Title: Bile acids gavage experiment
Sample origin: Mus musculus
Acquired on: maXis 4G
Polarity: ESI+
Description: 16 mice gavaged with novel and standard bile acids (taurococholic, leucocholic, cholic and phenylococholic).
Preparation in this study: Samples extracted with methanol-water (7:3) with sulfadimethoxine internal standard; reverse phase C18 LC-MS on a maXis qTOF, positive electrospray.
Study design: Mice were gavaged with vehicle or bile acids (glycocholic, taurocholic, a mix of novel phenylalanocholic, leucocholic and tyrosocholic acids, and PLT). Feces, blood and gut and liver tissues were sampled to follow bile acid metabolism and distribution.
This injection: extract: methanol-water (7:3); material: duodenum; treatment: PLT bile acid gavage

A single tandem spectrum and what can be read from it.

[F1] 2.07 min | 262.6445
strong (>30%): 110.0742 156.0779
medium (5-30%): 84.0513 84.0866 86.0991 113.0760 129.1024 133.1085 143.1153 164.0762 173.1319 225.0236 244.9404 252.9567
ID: Formula: undetermined. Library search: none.
